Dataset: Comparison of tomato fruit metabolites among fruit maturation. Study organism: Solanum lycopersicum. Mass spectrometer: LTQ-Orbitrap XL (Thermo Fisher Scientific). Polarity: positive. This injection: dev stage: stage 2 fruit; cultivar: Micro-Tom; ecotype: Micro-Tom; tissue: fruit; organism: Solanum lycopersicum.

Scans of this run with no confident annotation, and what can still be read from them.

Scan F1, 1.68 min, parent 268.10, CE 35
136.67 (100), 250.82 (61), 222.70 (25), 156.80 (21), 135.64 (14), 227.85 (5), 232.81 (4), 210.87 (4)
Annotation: Best ion formula, uncertain: C10H14N5O4+. The call may need more than this one scan.

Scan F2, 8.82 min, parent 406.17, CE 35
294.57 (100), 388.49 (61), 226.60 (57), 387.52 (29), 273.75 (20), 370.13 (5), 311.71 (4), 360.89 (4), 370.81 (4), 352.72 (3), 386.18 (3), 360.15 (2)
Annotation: Best ion formula, uncertain: C17H28NO10+. The call may need more than this one scan.

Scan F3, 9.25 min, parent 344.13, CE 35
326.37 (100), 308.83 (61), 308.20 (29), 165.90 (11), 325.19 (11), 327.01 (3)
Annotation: Best ion formula, uncertain: C15H22NO8+. The call may need more than this one scan.

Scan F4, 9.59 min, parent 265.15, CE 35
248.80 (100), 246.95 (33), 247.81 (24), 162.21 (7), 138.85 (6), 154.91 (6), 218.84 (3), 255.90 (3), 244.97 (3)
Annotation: Best ion formula, uncertain: C14H21N2O3+. The call may need more than this one scan.

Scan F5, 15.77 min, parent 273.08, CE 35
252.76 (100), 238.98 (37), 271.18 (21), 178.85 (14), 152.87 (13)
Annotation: Best ion formula, uncertain: C15H13O5+. The call may need more than this one scan.

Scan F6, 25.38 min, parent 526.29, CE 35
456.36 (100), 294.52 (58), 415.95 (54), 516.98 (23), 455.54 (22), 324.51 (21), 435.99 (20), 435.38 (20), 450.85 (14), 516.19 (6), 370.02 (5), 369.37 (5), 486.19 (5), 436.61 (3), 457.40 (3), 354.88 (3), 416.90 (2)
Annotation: Reads as multiply charged ion. Another ion of the same compound would help confirm this.

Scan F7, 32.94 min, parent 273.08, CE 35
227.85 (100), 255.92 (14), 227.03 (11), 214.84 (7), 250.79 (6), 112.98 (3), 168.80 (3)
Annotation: Best ion formula, uncertain: C15H13O5+. The call may need more than this one scan.

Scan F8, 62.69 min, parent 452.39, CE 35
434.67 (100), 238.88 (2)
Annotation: Best ion formula, uncertain: C24H54NO6+. The call may need more than this one scan.
